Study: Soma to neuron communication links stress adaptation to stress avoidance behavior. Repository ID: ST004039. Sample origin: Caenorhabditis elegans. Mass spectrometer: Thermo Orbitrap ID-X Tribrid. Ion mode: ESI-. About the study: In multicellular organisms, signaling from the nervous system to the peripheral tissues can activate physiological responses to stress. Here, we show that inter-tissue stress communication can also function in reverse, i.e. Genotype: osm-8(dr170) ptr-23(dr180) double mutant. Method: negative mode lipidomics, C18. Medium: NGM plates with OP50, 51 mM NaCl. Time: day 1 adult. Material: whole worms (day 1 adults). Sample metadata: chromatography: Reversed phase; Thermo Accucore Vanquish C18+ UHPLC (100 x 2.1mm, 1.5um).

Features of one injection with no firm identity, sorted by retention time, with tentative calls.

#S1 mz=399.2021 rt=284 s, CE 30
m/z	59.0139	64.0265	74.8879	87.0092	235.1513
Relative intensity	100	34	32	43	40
annotation	C2H3O2-	-	-	C3H3O3-	-
-> Best ion formula, uncertain: C20H31O8-. (p = 0.90) The spectrum may be mixed.

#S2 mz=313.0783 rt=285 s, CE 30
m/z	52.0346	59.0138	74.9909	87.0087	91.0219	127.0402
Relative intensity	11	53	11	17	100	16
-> Formula candidates: C11H21O6S2- (score 0.90, explains 90%). If right, neutral C11H22O6S2, [M-H]-. Under C11H21O6S2-: assigned ions: 127.0402 C6H7O3-, 91.0219 C3H7OS-, 87.0087 C3H3O3-, 74.9909 C2H3OS-, 59.0138 C2H3O2-. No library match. The spectrum may be mixed.

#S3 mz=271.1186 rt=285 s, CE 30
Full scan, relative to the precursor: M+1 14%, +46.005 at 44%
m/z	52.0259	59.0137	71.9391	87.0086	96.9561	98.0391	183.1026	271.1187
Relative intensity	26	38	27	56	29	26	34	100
annotation	-	C2H3O2-	-	C3H3O3-	-	-	C10H15O3- (loss of C3H4O3)	C13H19O6- precursor
-> Ion formula C13H19O6-; adduct and structure open. This scan alone may not settle the call. (p = 0.90)

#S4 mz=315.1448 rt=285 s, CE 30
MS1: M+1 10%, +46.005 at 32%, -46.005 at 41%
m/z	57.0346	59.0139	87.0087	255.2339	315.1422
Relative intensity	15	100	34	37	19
annotation	C3H5O-	C2H3O2-	C3H3O3-	-	C15H23O7- precursor
-> Best ion formula, uncertain: C15H23O7-. This ion alone may not settle the call. (p = 0.88)

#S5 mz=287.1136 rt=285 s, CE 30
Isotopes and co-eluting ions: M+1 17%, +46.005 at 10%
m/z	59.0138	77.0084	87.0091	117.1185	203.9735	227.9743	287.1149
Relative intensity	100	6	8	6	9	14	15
annotation	C2H3O2-	-	C3H3O3-	-	-	-	C13H19O7- precursor
-> Best ion formula, uncertain: C13H19O7-. (p = 0.56)

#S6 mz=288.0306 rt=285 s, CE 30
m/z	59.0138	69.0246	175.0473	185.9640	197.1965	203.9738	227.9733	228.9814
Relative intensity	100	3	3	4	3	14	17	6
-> Formula candidates: C11H12Cl2N3O2- (score 0.23, explains 81%). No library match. The spectrum may be mixed.

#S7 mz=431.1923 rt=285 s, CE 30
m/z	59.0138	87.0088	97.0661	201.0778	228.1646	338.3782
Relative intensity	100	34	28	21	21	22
annotation	C2H3O2-	C3H3O3-	C6H9O-	C9H13O5-	-	-
-> Best ion formula, uncertain: C20H31O10-. (p = 0.83) The spectrum may be mixed.

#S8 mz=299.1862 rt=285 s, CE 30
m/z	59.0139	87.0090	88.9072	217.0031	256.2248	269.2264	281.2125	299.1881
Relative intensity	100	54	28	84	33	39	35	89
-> Best ion formula, uncertain: C16H27O5-. This scan alone may not settle the call. The spectrum may be mixed.

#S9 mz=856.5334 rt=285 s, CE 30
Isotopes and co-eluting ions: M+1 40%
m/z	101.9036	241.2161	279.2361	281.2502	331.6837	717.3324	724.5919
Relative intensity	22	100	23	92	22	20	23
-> Best ion formula, uncertain: C45H79NO12P-.

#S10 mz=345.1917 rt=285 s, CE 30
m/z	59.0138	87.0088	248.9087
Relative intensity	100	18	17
annotation	C2H3O2-	C3H3O3-	-
-> Best ion formula, uncertain: C17H29O7-. (p = 0.64) The spectrum may be mixed.

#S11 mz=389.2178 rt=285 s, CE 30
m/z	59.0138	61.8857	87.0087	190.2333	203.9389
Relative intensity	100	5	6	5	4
annotation	C2H3O2-	-	C3H3O3-	-	-
-> Best ion formula, uncertain: C19H33O8-. (p = 0.84) The spectrum may be mixed.

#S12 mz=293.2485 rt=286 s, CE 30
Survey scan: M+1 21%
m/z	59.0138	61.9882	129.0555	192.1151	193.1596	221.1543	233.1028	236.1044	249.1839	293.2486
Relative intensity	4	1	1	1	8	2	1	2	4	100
annotation	C2H3O2-	-	-	-	C13H21O-	C14H21O2- (loss of C5H12)	-	-	-	C19H33O2- precursor
-> Best ion formula, uncertain: C19H33O2-. (p = 0.57)

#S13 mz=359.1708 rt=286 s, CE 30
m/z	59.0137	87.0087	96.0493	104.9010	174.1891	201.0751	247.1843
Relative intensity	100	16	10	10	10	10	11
annotation	C2H3O2-	C3H3O3-	-	-	-	-	-
-> Best ion formula, uncertain: C17H27O8-. (p = 0.65) The spectrum may be mixed.

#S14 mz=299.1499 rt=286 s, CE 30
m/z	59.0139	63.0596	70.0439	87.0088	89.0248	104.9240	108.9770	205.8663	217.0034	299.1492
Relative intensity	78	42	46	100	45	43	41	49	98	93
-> Best ion formula, uncertain: C15H23O6-. This scan alone may not settle the call. The spectrum may be mixed.

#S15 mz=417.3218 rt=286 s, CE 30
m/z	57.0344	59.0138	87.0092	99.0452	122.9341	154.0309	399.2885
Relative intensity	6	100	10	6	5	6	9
annotation	C3H5O-	C2H3O2-	C3H3O3-	C5H7O2-	-	-	-
-> Ion formula C23H45O6-; adduct and structure open. This scan alone may not settle the call. (p = 0.95) The spectrum may be mixed.

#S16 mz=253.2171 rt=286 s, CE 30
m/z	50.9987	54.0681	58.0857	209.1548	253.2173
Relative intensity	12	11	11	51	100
annotation	-	-	-	C13H21O2- (loss of C3H8)	C16H29O2- precursor
-> Ion C16H29O2-, likely [M-H]- of C16H30O2; structure open. (p = 0.74) The spectrum may be mixed.

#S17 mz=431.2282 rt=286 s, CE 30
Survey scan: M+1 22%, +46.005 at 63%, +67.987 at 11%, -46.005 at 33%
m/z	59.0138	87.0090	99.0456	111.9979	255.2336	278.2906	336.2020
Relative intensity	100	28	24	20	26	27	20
annotation	C2H3O2-	C3H3O3-	C5H7O2-	-	C16H31O2-	-	-
-> Best ion formula, uncertain: C21H35O9-. This scan alone may not settle the call. (p = 0.88)

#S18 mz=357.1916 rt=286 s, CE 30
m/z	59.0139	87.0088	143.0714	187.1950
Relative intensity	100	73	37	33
annotation	C2H3O2-	C3H3O3-	C7H11O3-	-
-> Best ion formula, uncertain: C18H29O7-. (p = 0.83) The spectrum may be mixed.

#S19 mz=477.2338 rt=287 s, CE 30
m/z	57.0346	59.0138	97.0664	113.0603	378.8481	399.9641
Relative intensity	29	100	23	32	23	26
annotation	C3H5O-	C2H3O2-	C6H9O-	C6H9O2-	-	-
-> Best ion formula, uncertain: C22H37O11-. (p = 0.68) The spectrum may be mixed.

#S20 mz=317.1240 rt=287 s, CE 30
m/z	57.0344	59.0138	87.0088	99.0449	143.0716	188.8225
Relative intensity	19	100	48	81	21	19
annotation	C3H5O-	C2H3O2-	C3H3O3-	C5H7O2-	C7H11O3-	-
-> Best ion formula, uncertain: C14H21O8-. (p = 0.57) The spectrum may be mixed.

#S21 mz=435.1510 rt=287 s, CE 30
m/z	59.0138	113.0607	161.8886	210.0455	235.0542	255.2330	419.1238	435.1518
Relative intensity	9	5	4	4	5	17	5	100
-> No confident formula. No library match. The spectrum may be mixed.

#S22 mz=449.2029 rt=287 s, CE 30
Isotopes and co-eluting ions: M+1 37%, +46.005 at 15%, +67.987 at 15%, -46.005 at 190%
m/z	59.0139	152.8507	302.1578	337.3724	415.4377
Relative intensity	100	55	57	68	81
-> Best ion formula, uncertain: C20H33O11-. This ion alone may not settle the call. Much of the strong signal is not assigned to this ion.
